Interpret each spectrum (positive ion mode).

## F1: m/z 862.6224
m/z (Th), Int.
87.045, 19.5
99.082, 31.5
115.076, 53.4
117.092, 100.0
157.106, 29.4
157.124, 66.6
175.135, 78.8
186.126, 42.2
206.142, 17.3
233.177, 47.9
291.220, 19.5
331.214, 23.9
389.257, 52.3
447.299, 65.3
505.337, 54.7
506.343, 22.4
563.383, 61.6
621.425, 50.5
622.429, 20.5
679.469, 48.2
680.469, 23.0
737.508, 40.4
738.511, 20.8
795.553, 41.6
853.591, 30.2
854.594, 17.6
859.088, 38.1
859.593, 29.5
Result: Fragments with one fitting formula: 157.124 C9H17O2+, 87.045 C4H7O2+. RT = 10.3 min

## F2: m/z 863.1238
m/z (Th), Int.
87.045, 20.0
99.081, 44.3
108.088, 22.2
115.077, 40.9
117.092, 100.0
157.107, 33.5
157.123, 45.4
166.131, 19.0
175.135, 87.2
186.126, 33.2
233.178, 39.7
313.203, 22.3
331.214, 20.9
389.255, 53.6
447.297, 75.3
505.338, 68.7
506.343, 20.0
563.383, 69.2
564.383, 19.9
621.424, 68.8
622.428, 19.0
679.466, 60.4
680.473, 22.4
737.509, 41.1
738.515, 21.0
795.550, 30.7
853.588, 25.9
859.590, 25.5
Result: Fragments with one fitting formula: 87.045 C4H7O2+. RT = 10.3 min

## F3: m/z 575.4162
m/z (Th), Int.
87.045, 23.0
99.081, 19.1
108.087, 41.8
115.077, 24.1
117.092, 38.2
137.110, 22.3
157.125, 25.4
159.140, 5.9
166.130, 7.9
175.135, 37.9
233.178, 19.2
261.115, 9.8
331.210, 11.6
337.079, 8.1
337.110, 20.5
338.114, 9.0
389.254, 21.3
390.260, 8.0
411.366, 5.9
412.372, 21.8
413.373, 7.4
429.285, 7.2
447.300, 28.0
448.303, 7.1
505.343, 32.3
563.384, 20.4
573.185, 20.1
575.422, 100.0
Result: Fragments with one fitting formula: 159.140 C9H19O2+, 87.045 C4H7O2+. RT = 10.3 min

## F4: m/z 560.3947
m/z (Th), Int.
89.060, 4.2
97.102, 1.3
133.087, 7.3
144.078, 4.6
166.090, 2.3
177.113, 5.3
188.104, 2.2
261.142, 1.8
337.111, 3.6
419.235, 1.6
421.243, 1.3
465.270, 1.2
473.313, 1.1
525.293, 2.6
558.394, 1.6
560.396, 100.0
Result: Fragments with one fitting formula: 97.102 C7H13+, 89.060 C4H9O2+. RT = 10.4 min

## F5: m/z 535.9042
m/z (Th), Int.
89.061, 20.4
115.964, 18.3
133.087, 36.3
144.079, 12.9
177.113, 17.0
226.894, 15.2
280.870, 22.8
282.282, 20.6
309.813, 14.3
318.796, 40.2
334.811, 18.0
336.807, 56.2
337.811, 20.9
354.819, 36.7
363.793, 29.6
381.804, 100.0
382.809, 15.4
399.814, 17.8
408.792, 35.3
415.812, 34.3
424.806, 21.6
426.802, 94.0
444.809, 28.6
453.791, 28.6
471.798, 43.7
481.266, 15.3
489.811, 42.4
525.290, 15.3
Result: Reads as inorganic or metal-containing ion. RT = 10.4 min

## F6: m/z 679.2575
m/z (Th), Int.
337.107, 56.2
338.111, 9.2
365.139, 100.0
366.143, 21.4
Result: Ranked ion formulas (unconfirmed): C33H43O15+ (90% of fragment height); C26H48O18P+ (93% of fragment height). RT = 10.5 min

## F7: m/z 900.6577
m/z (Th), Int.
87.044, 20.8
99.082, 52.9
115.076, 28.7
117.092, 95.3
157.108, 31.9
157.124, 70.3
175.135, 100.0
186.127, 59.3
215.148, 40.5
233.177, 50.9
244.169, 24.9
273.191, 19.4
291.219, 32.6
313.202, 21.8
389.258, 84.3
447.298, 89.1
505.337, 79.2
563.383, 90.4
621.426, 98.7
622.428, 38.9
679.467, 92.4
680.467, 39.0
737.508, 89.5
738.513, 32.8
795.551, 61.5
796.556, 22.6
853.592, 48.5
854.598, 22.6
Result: Fragments with one fitting formula: 157.124 C9H17O2+, 87.044 C4H7O2+. RT = 10.5 min

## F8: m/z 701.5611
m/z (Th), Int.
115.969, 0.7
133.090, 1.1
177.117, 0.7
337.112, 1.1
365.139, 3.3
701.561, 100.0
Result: Tentative composition C38H78NaO9+. Another ion of the same compound would help confirm this. RT = 10.6 min

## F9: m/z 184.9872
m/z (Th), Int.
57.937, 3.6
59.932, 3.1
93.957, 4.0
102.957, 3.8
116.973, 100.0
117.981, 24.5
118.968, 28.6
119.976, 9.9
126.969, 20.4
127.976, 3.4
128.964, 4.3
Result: Reads as inorganic or metal-containing ion. RT = 10.6 min

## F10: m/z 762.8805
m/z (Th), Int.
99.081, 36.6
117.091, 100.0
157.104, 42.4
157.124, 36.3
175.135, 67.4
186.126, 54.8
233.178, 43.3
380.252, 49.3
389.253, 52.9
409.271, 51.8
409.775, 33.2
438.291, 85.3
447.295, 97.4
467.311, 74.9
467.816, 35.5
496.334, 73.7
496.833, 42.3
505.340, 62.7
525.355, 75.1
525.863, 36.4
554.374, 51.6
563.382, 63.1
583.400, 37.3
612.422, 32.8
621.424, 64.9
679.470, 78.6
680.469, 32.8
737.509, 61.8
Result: Fragments with one fitting formula: 157.124 C9H17O2+. RT = 10.8 min

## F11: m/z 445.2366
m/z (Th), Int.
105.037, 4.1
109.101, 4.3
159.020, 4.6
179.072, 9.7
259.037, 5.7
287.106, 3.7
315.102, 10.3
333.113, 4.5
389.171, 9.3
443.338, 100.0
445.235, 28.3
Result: Tentative composition C20H39NaO7P+. This scan alone may not settle the call. Much of the strong signal is not assigned to this ion. RT = 10.8 min

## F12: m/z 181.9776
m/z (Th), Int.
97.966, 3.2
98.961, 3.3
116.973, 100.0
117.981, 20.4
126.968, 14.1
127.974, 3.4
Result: Reads as inorganic or metal-containing ion. RT = 11.0 min

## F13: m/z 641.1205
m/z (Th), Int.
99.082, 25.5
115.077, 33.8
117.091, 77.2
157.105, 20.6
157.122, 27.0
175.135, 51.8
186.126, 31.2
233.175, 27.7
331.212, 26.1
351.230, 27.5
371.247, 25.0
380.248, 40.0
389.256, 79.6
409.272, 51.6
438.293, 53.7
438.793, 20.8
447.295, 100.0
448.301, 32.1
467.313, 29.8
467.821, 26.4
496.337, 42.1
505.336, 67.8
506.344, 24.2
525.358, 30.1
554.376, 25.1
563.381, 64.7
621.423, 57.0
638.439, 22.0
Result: Fragments with one fitting formula: 99.082 C6H11O+. RT = 11.0 min

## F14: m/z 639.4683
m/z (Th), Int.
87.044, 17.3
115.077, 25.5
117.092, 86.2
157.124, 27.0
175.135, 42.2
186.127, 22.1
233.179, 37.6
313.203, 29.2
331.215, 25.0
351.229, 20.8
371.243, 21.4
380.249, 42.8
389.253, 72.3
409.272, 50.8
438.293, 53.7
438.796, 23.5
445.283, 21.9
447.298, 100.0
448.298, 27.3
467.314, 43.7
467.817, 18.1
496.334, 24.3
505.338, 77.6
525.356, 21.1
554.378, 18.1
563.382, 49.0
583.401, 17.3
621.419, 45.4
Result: Neutral losses: C4H8 to 583.401. Fragments with one fitting formula: 87.044 C4H7O2+. RT = 11.0 min

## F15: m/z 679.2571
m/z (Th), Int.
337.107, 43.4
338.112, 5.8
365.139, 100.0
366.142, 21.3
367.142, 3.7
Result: Ranked ion formulas (unconfirmed): C33H43O15+ (88% of fragment height); C31H44NaO15+ (88% of fragment height). RT = 11.1 min

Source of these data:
Source: Homo sapiens
Acquired on: maXis
Preparation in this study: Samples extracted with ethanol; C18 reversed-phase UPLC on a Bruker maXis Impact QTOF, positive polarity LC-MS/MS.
Material: oral cavity swab
Clinical group: healthy late preterm infant
Method: C18 RP-UPLC maXis Impact positive mode
MassIVE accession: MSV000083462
